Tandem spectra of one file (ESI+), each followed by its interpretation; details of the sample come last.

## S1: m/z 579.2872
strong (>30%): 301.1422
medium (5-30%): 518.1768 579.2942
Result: Tentative composition C32H44NaO8+. This scan alone may not settle the call. (p = 0.75). Observed at 1.3 min.

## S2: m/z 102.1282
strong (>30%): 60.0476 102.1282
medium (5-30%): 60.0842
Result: Tentative composition C6H16N+. Observed at 1.3 min.

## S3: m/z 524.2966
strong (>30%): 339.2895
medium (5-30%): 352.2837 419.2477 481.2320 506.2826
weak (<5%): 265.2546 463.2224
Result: Tentative composition C24H47NO9P+. This scan alone may not settle the call. (p = 0.79). Observed at 1.3 min.
Peak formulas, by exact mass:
- 352.2837: C21H38NO3+
- 339.2895: C21H39O3+

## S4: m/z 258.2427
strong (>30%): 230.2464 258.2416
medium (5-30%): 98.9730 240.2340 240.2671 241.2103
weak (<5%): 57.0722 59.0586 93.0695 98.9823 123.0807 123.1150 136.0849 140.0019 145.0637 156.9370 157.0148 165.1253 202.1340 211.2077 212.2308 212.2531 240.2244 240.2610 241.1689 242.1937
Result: Ion C15H32NO2+, likely [M+H]+ of C15H31NO2; structure open. Observed at 1.4 min.

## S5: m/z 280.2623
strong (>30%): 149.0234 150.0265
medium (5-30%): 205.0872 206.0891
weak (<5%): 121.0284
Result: The ion is C18H34NO+. Another ion of the same compound would help confirm this. Much of the strong signal is not assigned to this ion. Observed at 1.4 min.

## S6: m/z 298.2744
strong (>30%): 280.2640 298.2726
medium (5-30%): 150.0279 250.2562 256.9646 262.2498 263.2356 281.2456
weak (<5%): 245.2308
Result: Ion C18H36NO2+, likely [M+H]+ of C18H35NO2; structure open. (p = 0.93). Observed at 1.4 min.
Peak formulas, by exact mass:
- 298.2726: C18H36NO2+ (precursor)
- 281.2456: C18H33O2+ (loss of NH3)
- 280.2640: C18H34NO+ (loss of H2O)
- 263.2356: C18H31O+ (loss of H2O + NH3)

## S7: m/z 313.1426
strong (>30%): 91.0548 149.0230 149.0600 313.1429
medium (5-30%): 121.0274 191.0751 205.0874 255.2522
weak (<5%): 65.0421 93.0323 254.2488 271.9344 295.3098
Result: [M+H]+ of C19H20O4; a weak lead is Benzyl butyl phthalate, CCCCOC(=O)c1ccccc1C(=O)OCc1ccccc1 or something close to it. Likely class: Benzene and substituted derivatives. (p = 0.66). Observed at 1.4 min.
Possible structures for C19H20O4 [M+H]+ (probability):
- Benzyl butyl phthalate, CCCCOC(=O)c1ccccc1C(=O)OCc1ccccc1 (66%)
- other (34%)
Peak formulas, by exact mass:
- 313.1429: C19H21O4+ (precursor)
- 149.0600: C9H9O2+
- 149.0230: C8H5O3+
- 121.0274: C7H5O2+
- 93.0323: C6H5O+
- 91.0548: C7H7+

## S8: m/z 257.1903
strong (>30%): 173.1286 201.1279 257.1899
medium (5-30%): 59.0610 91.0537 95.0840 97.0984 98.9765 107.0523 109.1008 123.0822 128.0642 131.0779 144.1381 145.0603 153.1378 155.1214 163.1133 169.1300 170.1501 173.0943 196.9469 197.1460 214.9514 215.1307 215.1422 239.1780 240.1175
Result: Tentative composition C18H25O+. Observed at 1.4 min.

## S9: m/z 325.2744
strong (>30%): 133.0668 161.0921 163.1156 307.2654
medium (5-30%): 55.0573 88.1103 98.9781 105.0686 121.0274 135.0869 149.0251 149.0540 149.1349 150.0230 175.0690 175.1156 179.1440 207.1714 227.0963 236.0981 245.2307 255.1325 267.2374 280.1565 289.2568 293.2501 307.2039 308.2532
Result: Tentative composition C20H37O3+. Observed at 1.4 min.

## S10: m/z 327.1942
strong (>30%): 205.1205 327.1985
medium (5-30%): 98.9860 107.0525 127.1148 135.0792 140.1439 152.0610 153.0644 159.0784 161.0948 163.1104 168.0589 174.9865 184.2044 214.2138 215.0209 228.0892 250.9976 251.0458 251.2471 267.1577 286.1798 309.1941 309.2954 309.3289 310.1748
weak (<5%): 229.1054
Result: Small ions: 140.1439 C9H18N+. No formula scored well. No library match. Observed at 1.4 min.

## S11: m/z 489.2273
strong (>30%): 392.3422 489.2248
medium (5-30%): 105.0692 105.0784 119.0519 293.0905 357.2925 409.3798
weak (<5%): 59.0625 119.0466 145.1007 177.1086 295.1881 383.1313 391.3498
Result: Small ions: 145.1007 C11H13+, 105.0692 C8H9+. No formula scored well. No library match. Observed at 1.4 min.

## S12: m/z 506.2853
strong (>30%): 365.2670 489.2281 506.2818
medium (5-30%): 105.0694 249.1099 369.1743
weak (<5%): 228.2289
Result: Mass differences fit C2H8NO4P to 365.2670. Small ions: 105.0694 C8H9+. No formula scored well. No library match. Observed at 1.4 min.

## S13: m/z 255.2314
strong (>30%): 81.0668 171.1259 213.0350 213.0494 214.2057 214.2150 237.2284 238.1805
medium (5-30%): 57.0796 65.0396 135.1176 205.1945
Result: Tentative composition C16H31O2+. This scan alone may not settle the call. Observed at 1.5 min.

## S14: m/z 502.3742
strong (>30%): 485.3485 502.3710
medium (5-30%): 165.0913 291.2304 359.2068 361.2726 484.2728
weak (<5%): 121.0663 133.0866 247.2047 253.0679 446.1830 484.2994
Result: [M+NH4]+ of C27H48O7; a weak lead is CCCCCCCCCc1ccc(OCCOCCOCCOCCOCCOCCO)cc1 or something close to it. (p = 0.52). Observed at 1.5 min.
Possible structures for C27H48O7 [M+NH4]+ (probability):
- CCCCCCCCCc1ccc(OCCOCCOCCOCCOCCOCCO)cc1 (37%)
- CCCCCCC(C)(C)c1ccc(OCCOCCOCCOCCOCCOCCO)cc1 (5%)
- CCC(C)CCC(CC)c1ccc(OCCOCCOCCOCCOCCOCCO)cc1 (4%)
- CCCCCC(C)(CC)c1ccc(OCCOCCOCCOCCOCCOCCO)cc1 (3%)
- other (51%)
Peak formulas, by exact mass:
- 502.3710: C27H52NO7+ (precursor)
- 485.3485: C27H49O7+ (loss of NH3)
- 359.2068: C18H31O7+
- 247.2047: C17H27O+
- 165.0913: C10H13O2+

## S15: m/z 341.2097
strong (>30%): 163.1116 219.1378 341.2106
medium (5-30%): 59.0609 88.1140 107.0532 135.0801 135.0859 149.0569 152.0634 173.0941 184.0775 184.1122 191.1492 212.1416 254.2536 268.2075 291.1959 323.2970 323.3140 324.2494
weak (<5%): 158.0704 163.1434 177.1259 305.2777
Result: Tentative composition C22H29O3+. This scan alone may not settle the call. (p = 0.88). Observed at 1.5 min.
Peak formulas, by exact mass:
- 341.2106: C22H29O3+ (precursor)
- 291.1959: C18H27O3+ (loss of C4H2)
- 219.1378: C14H19O2+
- 177.1259: C12H17O+
- 163.1116: C11H15O+
- 135.0801: C9H11O+

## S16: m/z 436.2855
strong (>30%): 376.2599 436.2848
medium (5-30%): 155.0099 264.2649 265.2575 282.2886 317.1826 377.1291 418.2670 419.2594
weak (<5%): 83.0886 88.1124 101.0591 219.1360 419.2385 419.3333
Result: Tentative composition C28H38NO3+. This scan alone may not settle the call. Observed at 1.5 min.

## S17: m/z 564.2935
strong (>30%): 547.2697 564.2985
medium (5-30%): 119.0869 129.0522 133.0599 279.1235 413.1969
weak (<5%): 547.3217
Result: Tentative composition C33H42NO7+. (p = 0.57). Observed at 1.5 min.
Peak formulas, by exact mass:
- 564.2985: C33H42NO7+ (precursor)
- 547.2697: C33H39O7+ (loss of NH3)
- 413.1969: C24H29O6+
- 279.1235: C15H19O5+

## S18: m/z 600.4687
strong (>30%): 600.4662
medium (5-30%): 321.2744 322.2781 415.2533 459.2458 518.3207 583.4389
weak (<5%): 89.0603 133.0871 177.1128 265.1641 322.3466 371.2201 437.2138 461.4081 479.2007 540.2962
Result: The ion is C30H66NO10+. Observed at 1.5 min.

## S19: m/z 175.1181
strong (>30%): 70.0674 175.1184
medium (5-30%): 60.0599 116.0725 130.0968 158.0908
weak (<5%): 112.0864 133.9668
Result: The ion is C6H15N4O2+. This scan alone may not settle the call. Observed at 1.5 min.

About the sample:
Source: Mus musculus
This injection: treatment: high-fat diet; strain: C57BL/6; material: dorsal root ganglia; time: 16 weeks of age
Dataset: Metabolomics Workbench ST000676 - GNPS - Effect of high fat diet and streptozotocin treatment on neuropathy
